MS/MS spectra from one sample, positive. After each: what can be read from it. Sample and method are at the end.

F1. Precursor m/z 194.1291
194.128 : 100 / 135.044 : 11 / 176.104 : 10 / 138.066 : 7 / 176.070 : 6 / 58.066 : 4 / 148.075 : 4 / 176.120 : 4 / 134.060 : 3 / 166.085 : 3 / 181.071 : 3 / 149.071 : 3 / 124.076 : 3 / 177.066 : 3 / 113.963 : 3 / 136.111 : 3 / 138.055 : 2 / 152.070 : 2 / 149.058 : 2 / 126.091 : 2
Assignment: Ion formula probably C10H16N3O+. The call may need more than this one scan. Retention 1.0 min.

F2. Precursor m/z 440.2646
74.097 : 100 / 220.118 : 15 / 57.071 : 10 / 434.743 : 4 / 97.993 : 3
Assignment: Ion formula probably C23H38NO7+. (p = 0.52). Retention 7.2 min.
Candidates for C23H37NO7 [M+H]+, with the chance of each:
  CC(C)CNC(=O)CCC(=O)OC1OC2OC3(C)CCC4C(C)CCC(C1C)C24OO3: 37%
  not listed: 63%
Annotated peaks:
  m/z 57.071 C4H9+
  m/z 74.097 C4H12N+
  m/z 220.118 C9H18NO5+

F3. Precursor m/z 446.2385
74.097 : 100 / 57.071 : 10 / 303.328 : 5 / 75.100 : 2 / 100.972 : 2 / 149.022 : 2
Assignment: Low-mass fragments fit 74.097 C4H12N+, 57.071 C4H9+. Ranked ion formulas (unconfirmed): C21H36NO9+ 0.63. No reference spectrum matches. Retention 4.3 min.

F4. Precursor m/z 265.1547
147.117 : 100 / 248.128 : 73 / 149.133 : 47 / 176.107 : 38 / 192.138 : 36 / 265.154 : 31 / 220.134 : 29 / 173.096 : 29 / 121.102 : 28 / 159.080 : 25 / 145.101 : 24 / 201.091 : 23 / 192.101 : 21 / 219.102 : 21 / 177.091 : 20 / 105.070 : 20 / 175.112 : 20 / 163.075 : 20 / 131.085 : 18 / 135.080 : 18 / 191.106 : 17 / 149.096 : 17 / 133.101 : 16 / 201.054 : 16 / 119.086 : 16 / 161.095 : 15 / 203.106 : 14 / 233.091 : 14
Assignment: Ion formula probably C14H21N2O3+. (p = 0.84). Retention 3.5 min.
Annotated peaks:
  m/z 105.070 C8H9+
  m/z 119.086 C9H11+
  m/z 121.102 C9H13+
  m/z 131.085 C10H11+
  m/z 133.101 C10H13+
  m/z 135.080 C9H11O+
  m/z 145.101 C11H13+
  m/z 147.117 C11H15+
  m/z 149.096 C10H13O+
  m/z 149.133 C11H17+
  m/z 159.080 C11H11O+
  m/z 163.075 C10H11O2+
  m/z 173.096 C12H13O+ (C2H8N2O2 lost)
  m/z 175.112 C12H15O+ (C2H6N2O2 lost)
  m/z 176.107 C11H14NO+ (C3H7NO2 lost)
  m/z 177.091 C11H13O2+ (C3H8N2O lost)
  m/z 192.101 C11H14NO2+ (C3H7NO lost)
  m/z 192.138 C12H18NO+ (C2H3NO2 lost)
  m/z 201.091 C13H13O2+ (CH8N2O lost)
  m/z 219.102 C13H15O3+ (CH6N2 lost)
  m/z 220.134 C13H18NO2+ (CH3NO lost)
  m/z 248.128 C14H18NO3+ (NH3 lost)
  m/z 265.154 precursor

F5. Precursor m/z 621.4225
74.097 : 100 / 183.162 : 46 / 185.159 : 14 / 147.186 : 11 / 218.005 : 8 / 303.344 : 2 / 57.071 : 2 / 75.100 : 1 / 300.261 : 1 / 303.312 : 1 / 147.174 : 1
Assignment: Low-mass fragments fit 74.097 C4H12N+. Ranked ion formulas (unconfirmed): C33H57N4O7+ 0.12. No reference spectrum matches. Retention 5.2 min.

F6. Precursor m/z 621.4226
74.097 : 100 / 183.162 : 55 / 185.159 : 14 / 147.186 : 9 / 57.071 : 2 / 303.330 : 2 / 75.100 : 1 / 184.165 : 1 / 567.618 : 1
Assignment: Low-mass fragments fit 74.097 C4H12N+. Ranked ion formulas (unconfirmed): C33H57N4O7+ 0.09. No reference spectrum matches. Retention 5.9 min.

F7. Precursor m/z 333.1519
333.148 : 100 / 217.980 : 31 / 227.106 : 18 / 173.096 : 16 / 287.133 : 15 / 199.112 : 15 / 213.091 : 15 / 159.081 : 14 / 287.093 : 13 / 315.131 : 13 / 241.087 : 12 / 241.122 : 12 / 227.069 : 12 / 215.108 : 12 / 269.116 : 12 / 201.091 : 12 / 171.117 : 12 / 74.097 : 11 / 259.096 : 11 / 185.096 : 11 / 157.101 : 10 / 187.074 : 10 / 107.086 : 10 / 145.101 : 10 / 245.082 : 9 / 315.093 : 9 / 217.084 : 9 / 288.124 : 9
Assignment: Low-mass fragments fit 173.096 C12H13O+, 171.117 C13H15+, 157.101 C12H13+, 107.086 C8H11+, 74.097 C4H12N+. No formula scored well. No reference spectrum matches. Retention 3.0 min.

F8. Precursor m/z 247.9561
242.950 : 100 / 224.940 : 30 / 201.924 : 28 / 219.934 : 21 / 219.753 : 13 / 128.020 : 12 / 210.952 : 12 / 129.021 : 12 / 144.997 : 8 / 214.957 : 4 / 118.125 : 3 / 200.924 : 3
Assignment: Reads as inorganic or metal-containing ion. (p = 0.80). Retention 0.8 min.

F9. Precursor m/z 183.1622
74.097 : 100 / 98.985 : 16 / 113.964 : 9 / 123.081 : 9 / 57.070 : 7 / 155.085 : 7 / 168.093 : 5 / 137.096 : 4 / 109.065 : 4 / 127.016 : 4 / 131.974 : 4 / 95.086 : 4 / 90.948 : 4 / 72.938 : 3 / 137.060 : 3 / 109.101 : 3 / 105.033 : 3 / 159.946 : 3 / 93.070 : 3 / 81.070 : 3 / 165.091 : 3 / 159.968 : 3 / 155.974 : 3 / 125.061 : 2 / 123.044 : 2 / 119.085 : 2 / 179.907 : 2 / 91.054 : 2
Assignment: Low-mass fragments fit 74.097 C4H12N+. No formula scored well. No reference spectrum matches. Retention 4.8 min.

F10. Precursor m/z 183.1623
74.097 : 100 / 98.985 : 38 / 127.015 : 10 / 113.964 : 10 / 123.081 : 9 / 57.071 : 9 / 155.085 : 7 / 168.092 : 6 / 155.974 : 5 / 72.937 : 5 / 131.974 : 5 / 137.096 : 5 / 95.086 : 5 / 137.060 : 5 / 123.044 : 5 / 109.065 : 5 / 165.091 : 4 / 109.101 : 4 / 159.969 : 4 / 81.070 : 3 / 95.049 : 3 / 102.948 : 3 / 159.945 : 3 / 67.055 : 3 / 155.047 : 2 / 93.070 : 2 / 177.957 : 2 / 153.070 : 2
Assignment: Low-mass fragments fit 74.097 C4H12N+. No formula scored well. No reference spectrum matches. Retention 4.4 min.

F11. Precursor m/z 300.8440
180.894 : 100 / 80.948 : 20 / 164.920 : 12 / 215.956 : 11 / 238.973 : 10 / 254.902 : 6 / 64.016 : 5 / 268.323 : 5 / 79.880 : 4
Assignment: Reads as inorganic or metal-containing ion. (p = 0.65). Retention 0.8 min.

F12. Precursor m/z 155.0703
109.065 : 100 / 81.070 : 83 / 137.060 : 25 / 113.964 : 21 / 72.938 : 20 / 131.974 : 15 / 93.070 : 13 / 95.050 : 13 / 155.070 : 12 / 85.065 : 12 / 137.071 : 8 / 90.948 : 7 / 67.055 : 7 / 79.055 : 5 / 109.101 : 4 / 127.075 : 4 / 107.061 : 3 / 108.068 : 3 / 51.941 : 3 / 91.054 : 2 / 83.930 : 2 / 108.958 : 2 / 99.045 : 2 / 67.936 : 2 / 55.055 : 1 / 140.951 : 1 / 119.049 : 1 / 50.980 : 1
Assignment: Ion C8H11O3+, likely [M+H]+ of C8H10O3; structure open. (p = 0.74). Retention 4.3 min.
Annotated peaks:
  m/z 67.055 C5H7+ (C3H4O3 lost)
  m/z 79.055 C6H7+ (C2H4O3 lost)
  m/z 81.070 C6H9+ (C2H2O3 lost)
  m/z 85.065 C5H9O+ (C3H2O2 lost)
  m/z 93.070 C7H9+ (CH2O3 lost)
  m/z 95.050 C6H7O+ (C2H4O2 lost)
  m/z 109.065 C7H9O+ (CH2O2 lost)
  m/z 137.060 C8H9O2+ (H2O lost)
  m/z 155.070 precursor

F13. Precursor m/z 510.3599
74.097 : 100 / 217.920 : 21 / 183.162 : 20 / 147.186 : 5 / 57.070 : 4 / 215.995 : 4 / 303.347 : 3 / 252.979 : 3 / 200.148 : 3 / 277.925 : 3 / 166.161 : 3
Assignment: Low-mass fragments fit 74.097 C4H12N+. Ranked ion formulas (unconfirmed): C29H52NO4S+ 0.25. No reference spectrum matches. Retention 8.2 min.

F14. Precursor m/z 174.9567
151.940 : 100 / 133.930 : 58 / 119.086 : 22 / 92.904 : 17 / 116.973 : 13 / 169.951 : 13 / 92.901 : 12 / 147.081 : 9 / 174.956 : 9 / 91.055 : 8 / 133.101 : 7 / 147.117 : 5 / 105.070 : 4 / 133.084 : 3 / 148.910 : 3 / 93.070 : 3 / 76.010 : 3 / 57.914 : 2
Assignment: Reads as inorganic or metal-containing ion. (p = 0.80). Retention 8.2 min.

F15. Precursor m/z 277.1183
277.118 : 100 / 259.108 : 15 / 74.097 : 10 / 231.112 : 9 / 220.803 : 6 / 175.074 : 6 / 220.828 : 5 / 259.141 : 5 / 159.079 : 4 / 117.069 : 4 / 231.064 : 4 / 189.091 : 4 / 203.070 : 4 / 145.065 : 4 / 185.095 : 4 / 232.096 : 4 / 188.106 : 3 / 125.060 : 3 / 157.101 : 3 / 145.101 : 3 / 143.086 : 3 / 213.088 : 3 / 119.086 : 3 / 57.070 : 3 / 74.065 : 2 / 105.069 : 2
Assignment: Ion C14H17N2O4+, likely [M+H]+ of C14H16N2O4; structure open. (p = 0.86). Retention 1.7 min.
Candidates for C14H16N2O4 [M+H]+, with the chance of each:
  O=C(O)CCC1NC(=O)N(CCc2ccccc2)C1=O: 14%
  CC12CCC3(CC1=CC=C(C(=O)O)C2)NC(=O)NC3=O: 5%
  not listed: 81%
Annotated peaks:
  m/z 57.070 C4H9+
  m/z 74.097 C4H12N+
  m/z 105.069 C8H9+
  m/z 117.069 C9H9+
  m/z 119.086 C9H11+
  m/z 125.060 C7H9O2+
  m/z 143.086 C11H11+
  m/z 145.065 C10H9O+
  m/z 145.101 C11H13+
  m/z 157.101 C12H13+
  m/z 189.091 C12H13O2+ (C2H4N2O2 lost)
  m/z 203.070 C12H11O3+ (C2H6N2O lost)
  m/z 213.088 C9H13N2O4+ (C5H4 lost)
  m/z 259.108 C14H15N2O3+ (H2O lost)
  m/z 277.118 precursor

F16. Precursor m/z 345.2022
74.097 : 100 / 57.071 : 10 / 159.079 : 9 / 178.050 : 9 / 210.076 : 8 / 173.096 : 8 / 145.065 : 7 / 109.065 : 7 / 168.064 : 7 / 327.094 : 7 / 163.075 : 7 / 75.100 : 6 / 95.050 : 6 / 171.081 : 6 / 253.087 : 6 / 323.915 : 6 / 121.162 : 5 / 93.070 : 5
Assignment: Low-mass fragments fit 145.065 C10H9O+, 109.065 C7H9O+, 95.050 C6H7O+, 74.097 C4H12N+, 57.071 C4H9+. Ranked ion formulas (unconfirmed): C16H29N2O6+ 0.34. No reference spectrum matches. Retention 2.2 min.

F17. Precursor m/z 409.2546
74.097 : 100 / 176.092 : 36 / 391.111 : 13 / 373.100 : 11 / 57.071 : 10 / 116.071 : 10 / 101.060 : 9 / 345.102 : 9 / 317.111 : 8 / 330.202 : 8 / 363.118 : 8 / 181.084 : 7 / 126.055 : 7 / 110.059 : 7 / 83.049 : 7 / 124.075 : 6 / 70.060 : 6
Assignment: Low-mass fragments fit 126.055 C6H8NO2+, 116.071 C5H10NO2+, 101.060 C5H9O2+, 83.049 C5H7O+, 74.097 C4H12N+. Ranked ion formulas (unconfirmed): C18H37N2O8+ 0.32. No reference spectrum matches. Retention 1.6 min.

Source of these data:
Source given for the study: environmental samples
Instrument: Q Exactive
Study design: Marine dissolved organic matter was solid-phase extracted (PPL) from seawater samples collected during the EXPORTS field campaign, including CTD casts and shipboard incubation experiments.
Method: LC-MS/MS positive mode, Q Exactive
Setting: CTD cast seawater
Material: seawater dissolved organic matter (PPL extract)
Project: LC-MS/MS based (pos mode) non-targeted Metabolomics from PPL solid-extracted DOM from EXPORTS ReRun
